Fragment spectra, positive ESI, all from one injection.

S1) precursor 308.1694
strong (>30%): 100.1122 [C6H14N+] 272.1490 [C13H22NO5+ (2 H2O lost)] 290.1592 [C13H24NO6+ (H2O lost)]
medium (5-30%): 146.1175 [C7H16NO2+] 86.0967 [C5H12N+] 224.1290 [C12H18NO3+ (CH8O4 lost)] 84.0810 [C5H10N+] 212.1319 230.1418 273.1569 97.0294 [C5H5O2+] 243.1746 291.1677 120.0823 143.0590 102.0559 [C4H8NO2+]
weak (<5%): 146.0614 161.1306
Interpretation: Best ion formula, uncertain: C13H26NO7+. tR 1.0 min.

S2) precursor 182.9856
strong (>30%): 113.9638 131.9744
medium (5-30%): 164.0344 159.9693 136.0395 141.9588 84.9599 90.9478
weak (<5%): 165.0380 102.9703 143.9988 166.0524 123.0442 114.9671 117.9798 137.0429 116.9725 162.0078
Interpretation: Reads as inorganic or metal-containing ion. tR 0.9 min.

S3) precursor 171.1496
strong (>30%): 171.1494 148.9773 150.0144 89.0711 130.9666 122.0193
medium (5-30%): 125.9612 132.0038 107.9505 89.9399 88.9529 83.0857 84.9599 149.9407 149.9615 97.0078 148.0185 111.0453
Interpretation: Best ion formula, uncertain: C9H19N2O+. A better scan would help confirm this. Much of the strong signal is not assigned to this ion. tR 1.0 min.

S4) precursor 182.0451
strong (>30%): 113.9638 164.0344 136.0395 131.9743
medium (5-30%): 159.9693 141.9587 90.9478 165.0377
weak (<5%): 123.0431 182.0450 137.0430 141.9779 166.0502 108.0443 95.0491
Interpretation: C8H8NO4+; most likely C8H7NO4 as [M+H]+. No structure assigned. Much of the strong signal is not assigned to this ion. tR 0.9 min.

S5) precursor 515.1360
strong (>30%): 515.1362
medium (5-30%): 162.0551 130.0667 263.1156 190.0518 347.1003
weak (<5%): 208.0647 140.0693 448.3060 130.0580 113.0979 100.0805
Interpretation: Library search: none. Tentative formulas, best first: C25H22F3N4O3S+ 0.25. tR 0.8 min.

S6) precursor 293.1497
strong (>30%): 234.0763 [C12H12NO4+ (C3H9N lost)] 293.1494 [precursor] 206.0815 [C11H12NO3+ (C4H9NO lost)]
medium (5-30%): 162.0551 [C9H8NO2+] 235.0799 148.0393 [C8H6NO2+] 120.0809 [C8H10N+] 276.1345 180.0691 207.0851 166.0865 [C9H12NO2+]
weak (<5%): 87.0442 [C4H7O2+] 83.0606 [C4H7N2+] 144.0659 104.0531 231.1136 86.0968 229.1543
Interpretation: Best ion formula, uncertain: C15H21N2O4+. tR 0.9 min.

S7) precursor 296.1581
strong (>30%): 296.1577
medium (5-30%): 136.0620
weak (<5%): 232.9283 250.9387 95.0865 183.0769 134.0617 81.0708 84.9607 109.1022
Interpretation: The ion is C12H23N3NaO4+. Another ion of the same compound would help confirm this. tR 1.0 min.

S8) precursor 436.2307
strong (>30%): 85.0286 [C4H5O2+] 352.1873 [C17H26N3O5+ (CH8O4 lost)] 382.1980 [C18H28N3O6+ (3 H2O lost)] 145.0496 [C6H9O4+] 127.0392 [C6H7O3+] 196.1338 [C11H18NO2+] 144.0656 [C6H10NO3+] 239.1031 [C11H15N2O4+] 164.1075 [C10H14NO+] 400.2084 [C18H30N3O7+ (2 H2O lost)] 230.1389 [C11H20NO4+] 149.0236 [C8H5O3+]
medium (5-30%): 97.0287 [C5H5O2+] 86.0966 [C5H12N+] 353.1902 215.1032 [C9H15N2O4+] 161.0921 [C6H13N2O3+] 222.0771 [C11H12NO4+]
Interpretation: Best ion formula, uncertain: C18H34N3O9+. A better scan would help confirm this. tR 0.9 min.

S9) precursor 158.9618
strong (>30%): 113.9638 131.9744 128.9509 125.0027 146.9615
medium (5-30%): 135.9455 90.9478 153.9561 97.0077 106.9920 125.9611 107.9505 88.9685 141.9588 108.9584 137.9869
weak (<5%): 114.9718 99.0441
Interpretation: Reads as inorganic or metal-containing ion. tR 0.9 min.

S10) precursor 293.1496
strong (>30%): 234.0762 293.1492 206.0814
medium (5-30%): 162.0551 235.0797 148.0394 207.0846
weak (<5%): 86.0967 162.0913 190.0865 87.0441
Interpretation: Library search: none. Tentative formulas, best first: C15H21N2O4+ 0.72. The first would be C15H20N2O4 as [M+H]+. Assuming C15H21N2O4+: assigned ions: 234.0762 C12H12NO4+, 206.0814 C11H12NO3+, 162.0551 C9H8NO2+, 148.0394 C8H6NO2+. Precursor loses C3H9N to 234.0762. tR 0.8 min.

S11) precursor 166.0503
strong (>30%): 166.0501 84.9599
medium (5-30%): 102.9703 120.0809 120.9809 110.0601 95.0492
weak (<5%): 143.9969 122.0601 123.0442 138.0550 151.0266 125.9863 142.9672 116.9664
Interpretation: Likely calcium adduct ion: CaC2H12N3O3+. tR 1.0 min.

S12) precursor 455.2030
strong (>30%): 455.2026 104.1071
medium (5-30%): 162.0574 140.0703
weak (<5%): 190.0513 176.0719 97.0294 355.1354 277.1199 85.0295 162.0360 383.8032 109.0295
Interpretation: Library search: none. Formula: undetermined. Fragments with one fitting formula: 104.1071 C5H14NO+, 97.0294 C5H5O2+. Commonly read as 104.1071 (choline), though other structures fit. tR 0.9 min.

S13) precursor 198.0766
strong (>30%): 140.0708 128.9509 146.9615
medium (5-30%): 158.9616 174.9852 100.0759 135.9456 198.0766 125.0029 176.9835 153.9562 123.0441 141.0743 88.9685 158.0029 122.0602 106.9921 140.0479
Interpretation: Best ion formula, uncertain: C9H12NO4+. A better scan would help confirm this. Much of the strong signal is not assigned to this ion. tR 0.9 min.

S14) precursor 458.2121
strong (>30%): 458.2113 [precursor] 338.1687 [C14H25N3NaO5+] 296.1580 [C12H23N3NaO4+]
medium (5-30%): 237.0848 [C9H14N2NaO4+] 183.0747 [C6H12N2NaO3+] 422.1975 140.0701 [C7H10NO2+] 209.0572 308.1628 [C17H24O5+•] 339.1793 [C16H28NaO6+] 297.1661 251.1033
weak (<5%): 238.0905 279.1326 [C12H20N2NaO4+] 162.0582 86.0972 [C5H12N+] 419.3557 390.4819
Interpretation: Best ion formula, uncertain: C18H33N3NaO9+. tR 0.9 min.

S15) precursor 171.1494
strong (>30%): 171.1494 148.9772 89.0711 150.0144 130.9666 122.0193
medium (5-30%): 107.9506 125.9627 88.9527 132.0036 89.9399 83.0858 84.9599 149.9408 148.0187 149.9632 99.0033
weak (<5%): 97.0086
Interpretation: Best ion formula, uncertain: C9H19N2O+. A better scan would help confirm this. Much of the strong signal is not assigned to this ion. tR 0.9 min.

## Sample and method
Species: Zea mays
Instrument: Q-Exactive
Preparation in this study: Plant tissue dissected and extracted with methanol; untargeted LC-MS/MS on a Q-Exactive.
Material: corn plant tissue
Extract: methanol
Treatment: untreated control
Project: Corn-Bacillus Interaction V
Repository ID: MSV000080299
